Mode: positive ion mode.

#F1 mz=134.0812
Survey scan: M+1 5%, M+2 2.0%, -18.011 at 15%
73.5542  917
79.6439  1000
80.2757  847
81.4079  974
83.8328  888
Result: Ion formula C5H12NO3+; adduct and structure open. May be an in-source fragment. Some main peaks are unassigned, so the spectrum may be mixed. Elutes at 5.4 min. Energy setting: 35.

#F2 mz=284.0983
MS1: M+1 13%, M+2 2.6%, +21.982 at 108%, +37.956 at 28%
152.0567  1000 "C5H6N5O+ loss of C5H8O4"
Result: Tentatively Guanosine, Nc1nc2c(ncn2C2OC(CO)C(O)C2O)c(=O)[nH]1 or a related isomer (C10H13N5O5, [M+H]+). Estimated probability 0.57. Elutes at 5.8 min. Energy setting: 35.
Chance of each structure for C10H13N5O5 [M+H]+: Guanosine, Nc1nc2c(ncn2C2OC(CO)C(O)C2O)c(=O)[nH]1 21%; other 79%

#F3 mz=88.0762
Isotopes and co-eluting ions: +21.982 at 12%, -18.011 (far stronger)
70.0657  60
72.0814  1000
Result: By mass alone: 72.0814 C4H10N+, 70.0657 C4H8N+. No confident formula. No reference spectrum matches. Elutes at 5.9 min. Energy setting: 35.

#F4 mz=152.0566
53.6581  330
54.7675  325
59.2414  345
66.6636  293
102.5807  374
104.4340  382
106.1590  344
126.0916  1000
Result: Ion formula C5H6N5O+; adduct and structure open. This scan alone may not settle the call. Some main peaks are unassigned, so the spectrum may be mixed. Elutes at 6.1 min. Energy setting: 35.

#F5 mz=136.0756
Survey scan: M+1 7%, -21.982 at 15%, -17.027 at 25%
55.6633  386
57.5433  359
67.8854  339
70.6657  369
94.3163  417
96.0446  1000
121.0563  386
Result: Ion formula C8H10NO+; adduct and structure open. Some main peaks are unassigned, so the spectrum may be mixed. Elutes at 6.1 min. Energy setting: 35.

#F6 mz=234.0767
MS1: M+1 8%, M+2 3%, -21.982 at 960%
112.0736  224 "C4H11NNaO+ loss of C3H6O3S"
144.9931  1000 "C3H6NaO3S+ loss of C4H11NO"
163.0038  31
186.0198  222
234.0770  372 "C7H17NNaO4S+ (precursor)"
Result: [M+Na]+ of C7H17NO4S; best candidate, uncertain: C[N+](C)(CCO)CCCS(=O)(=O)[O-]. Estimated probability 0.53. Elutes at 6.4 min. Energy setting: 35.
Chance of each structure for C7H17NO4S [M+Na]+: C[N+](C)(CCO)CCCS(=O)(=O)[O-] 53%; other 47%

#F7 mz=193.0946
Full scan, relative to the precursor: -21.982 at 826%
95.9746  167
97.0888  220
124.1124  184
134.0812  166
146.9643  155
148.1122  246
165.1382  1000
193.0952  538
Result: Ion formula C8H14N2NaO2+; adduct and structure open. This ion alone may not settle the call. Elutes at 6.4 min. Energy setting: 35.

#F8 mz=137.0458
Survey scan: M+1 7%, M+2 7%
59.9543  8
81.0704  14
94.0406  14 "C4H4N3+ loss of HNCO"
95.0861  11
110.0352  14 "C4H4N3O+ loss of HCN"
119.0355  14 "C5H3N4+ loss of H2O"
137.0458  1000 "C5H5N4O+ (precursor)"
Result: C5H5N4O+; most likely C5H4N4O as [M+H]+. No structure assigned. Estimated probability 0.99. Elutes at 6.5 min. Energy setting: 35.
Chance of each structure for C5H4N4O [M+H]+: Hypoxanthine, Oc1ncnc2nc[nH]c12 34%; Allopurinol, Oc1ncnc2n[nH]cc12 7%; other 59%

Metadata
Organism or sample type: Mus musculus
Acquired on: Thermo Q Exactive Orbitrap
This injection: genotype: wild type; method: HILIC, polarity switching, 13C-glucose tracing; material: placenta; chromatography: HILIC; SeQuant ZIC-HILIC (150 x 2.1mm,5um)
Dataset: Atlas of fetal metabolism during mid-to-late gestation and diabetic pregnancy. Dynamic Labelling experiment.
